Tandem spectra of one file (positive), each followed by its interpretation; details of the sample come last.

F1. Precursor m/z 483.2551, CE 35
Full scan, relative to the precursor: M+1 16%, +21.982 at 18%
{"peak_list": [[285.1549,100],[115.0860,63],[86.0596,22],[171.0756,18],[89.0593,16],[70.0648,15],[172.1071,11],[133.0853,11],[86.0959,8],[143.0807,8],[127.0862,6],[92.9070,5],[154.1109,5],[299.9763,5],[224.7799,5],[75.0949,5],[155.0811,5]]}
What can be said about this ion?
Unknown. tR 7.5 min.

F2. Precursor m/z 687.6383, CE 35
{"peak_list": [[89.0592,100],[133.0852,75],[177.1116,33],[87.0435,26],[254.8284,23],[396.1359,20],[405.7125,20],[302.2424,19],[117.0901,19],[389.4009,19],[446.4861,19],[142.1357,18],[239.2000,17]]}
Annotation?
Not annotated. The spectrum may be mixed. tR 7.5 min.

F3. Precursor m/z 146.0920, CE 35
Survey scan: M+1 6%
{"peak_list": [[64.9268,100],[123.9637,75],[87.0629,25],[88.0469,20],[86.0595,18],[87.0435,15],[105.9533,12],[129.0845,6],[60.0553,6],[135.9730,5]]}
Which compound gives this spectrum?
C5H12N3O2+; most likely C5H11N3O2 as [M+H]+. No structure assigned. Some main peaks are unassigned, so the spectrum may be mixed. tR 7.5 min.

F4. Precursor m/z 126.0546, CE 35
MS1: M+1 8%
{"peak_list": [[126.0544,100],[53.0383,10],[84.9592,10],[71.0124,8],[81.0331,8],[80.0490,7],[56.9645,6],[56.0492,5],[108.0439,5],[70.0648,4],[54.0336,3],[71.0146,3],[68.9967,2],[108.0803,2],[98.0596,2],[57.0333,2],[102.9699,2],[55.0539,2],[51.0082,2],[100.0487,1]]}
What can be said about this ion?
C6H8NO2+; most likely C6H7NO2 as [M+H]+. No structure assigned. tR 7.5 min.
Possible structures for C6H7NO2 [M+H]+ (probability): 7-methyl-4H-1,4-oxazepin-5-one, CC1=CC(=O)NC=CO1: 0.09; 2-methyl-4H-1,4-oxazepin-5-one, CC1=CNC(=O)C=CO1: 0.06; Cc1occc(=O)c1N (in silico): 0.04; 2-methyl-1,4-oxazepin-6-ol, CC1=CN=CC(O)=CO1: 0.03; Cc1c(N)occc1=O (in silico): 0.03; none of these: 0.75
Fragment ions: 53.0383: C4H5+ (loss of C2H3NO2); 54.0336: C3H4N+ (loss of C3H4O2); 55.0539: C4H7+ (loss of C2HNO2); 56.0492: C3H6N+ (loss of C3H2O2); 57.0333: C3H5O+ (loss of C3H3NO); 68.9967: C3HO2+ (loss of C3H7N); 70.0648: C4H8N+ (loss of C2O2); 71.0124: C3H3O2+ (loss of C3H5N); 80.0490: C5H6N+ (loss of CH2O2); 81.0331: C5H5O+ (loss of CH3NO); 98.0596: C5H8NO+ (loss of CO); 108.0439: C6H6NO+ (loss of H2O); 126.0544: C6H8NO2+ (precursor)

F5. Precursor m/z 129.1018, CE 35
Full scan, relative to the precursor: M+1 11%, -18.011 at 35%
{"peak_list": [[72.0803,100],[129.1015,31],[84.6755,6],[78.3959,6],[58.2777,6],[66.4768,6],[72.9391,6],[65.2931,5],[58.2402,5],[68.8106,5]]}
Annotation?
Composition C6H13N2O+; not identified further. A better scan would help confirm this. tR 7.5 min.
Fragment ions: 72.0803: C4H10N+ (loss of C2H3NO); 129.1015: C6H13N2O+ (precursor)

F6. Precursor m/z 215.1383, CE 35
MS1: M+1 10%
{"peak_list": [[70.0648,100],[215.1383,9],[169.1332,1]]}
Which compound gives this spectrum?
C10H19N2O3+; most likely C10H18N2O3 as [M+H]+. No structure assigned. Likely class: Carboxylic acids and derivatives. tR 7.5 min.
Possible structures for C10H18N2O3 [M+H]+ (probability): H-Pro-Val-OH, CC(C)C(NC(=O)C1CCCN1)C(=O)O: 0.16; none of these: 0.84
Fragment ions: 70.0648: C4H8N+; 215.1383: C10H19N2O3+ (precursor)

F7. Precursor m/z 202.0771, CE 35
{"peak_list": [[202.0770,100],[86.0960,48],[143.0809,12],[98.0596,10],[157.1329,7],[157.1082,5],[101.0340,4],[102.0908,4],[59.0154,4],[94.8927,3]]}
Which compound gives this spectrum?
No confident match or formula. The spectrum may be mixed. tR 7.6 min.

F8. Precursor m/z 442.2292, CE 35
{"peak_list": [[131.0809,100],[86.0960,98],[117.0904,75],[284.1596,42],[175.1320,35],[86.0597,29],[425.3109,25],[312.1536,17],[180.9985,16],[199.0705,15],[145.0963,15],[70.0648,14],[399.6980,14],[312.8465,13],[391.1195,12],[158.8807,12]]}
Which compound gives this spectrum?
Not annotated. The spectrum may be mixed. tR 7.6 min.

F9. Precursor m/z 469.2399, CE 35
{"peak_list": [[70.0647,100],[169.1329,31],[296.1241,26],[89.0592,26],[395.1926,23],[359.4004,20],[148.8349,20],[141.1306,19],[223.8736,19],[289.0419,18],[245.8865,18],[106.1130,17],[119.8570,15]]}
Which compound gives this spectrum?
No annotation. The spectrum may be mixed. tR 7.6 min.

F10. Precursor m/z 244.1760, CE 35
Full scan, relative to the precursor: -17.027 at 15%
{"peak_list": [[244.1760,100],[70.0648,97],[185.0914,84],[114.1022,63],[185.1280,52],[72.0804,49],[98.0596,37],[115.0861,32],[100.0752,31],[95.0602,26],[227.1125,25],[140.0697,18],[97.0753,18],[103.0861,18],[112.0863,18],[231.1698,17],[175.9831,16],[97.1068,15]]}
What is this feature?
Ion formula probably C10H22N5O2+. tR 7.6 min.
Fragment ions: 70.0648: C4H8N+; 72.0804: C4H10N+; 95.0602: C5H7N2+; 97.0753: C5H9N2+; 98.0596: C5H8NO+; 100.0752: C5H10NO+; 103.0861: C4H11N2O+; 112.0863: C5H10N3+; 114.1022: C5H12N3+; 115.0861: C5H11N2O+; 140.0697: C7H10NO2+; 185.1280: C9H17N2O2+ (loss of CH5N3); 244.1760: C10H22N5O2+ (precursor)

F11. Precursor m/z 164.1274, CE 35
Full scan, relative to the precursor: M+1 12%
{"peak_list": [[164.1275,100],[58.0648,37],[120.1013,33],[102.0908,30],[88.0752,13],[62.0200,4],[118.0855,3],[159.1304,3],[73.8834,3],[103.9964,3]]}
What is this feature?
Likely tris(2-hydroxyethyl)-methylazanium, C[N+](CCO)(CCO)CCO (C7H18NO3, [M]+). Likely class: Organonitrogen compounds. tR 7.6 min.
Possible structures for C7H18NO3 [M]+ (probability): tris(2-hydroxyethyl)-methylazanium, C[N+](CCO)(CCO)CCO: 0.74; none of these: 0.26
Fragment ions: 58.0648: C3H8N+; 88.0752: C4H10NO+ (loss of C3H8O2); 102.0908: C5H12NO+ (loss of C2H6O2); 118.0855: C5H12NO2+ (loss of C2H6O); 120.1013: C5H14NO2+ (loss of C2H4O); 164.1275: C7H18NO3+ (precursor)

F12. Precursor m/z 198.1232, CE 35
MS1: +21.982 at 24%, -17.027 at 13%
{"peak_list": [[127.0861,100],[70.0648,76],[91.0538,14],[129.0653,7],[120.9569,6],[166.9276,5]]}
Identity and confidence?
C9H16N3O2+; most likely C9H15N3O2 as [M+H]+. No structure assigned. tR 7.6 min.
Fragment ions: 70.0648: C4H8N+; 91.0538: C7H7+; 127.0861: C6H11N2O+ (loss of C3H5NO); 129.0653: C5H9N2O2+ (loss of C4H7N)

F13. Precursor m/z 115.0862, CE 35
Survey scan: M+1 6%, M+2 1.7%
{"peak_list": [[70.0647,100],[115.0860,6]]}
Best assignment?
C5H11N2O+; most likely C5H10N2O as [M+H]+. No structure assigned. A better scan would help confirm this. tR 7.6 min.
Possible structures for C5H10N2O [M+H]+ (probability): prolinamide, NC(=O)C1CCCN1: 0.10; 3-aminopiperidin-2-one, NC1CCCNC1=O: 0.03; none of these: 0.87
Fragment ions: 70.0647: C4H8N+ (loss of CH3NO); 115.0860: C5H11N2O+ (precursor)

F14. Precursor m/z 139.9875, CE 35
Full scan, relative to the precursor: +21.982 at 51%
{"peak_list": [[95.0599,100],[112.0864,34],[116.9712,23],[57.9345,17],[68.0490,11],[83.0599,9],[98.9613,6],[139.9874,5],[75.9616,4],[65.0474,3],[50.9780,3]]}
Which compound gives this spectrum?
Reads as inorganic or metal-containing ion. A better scan would help confirm this. tR 7.6 min.

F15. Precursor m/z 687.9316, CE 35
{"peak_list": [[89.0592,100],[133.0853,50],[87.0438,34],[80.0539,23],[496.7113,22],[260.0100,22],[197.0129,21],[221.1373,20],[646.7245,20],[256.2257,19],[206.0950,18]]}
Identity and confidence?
No annotation. The spectrum may be mixed. tR 7.6 min.

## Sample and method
Sample origin: Homo sapiens
Instrument: Obitrap ID-X Tribrid
Sample metadata: material: tibial bone; method: HILIC, positive ESI, metabolomics; clinical group: deceased body donor; time: 834 days post-mortem; decomposition stage: Skeletonised
Dataset: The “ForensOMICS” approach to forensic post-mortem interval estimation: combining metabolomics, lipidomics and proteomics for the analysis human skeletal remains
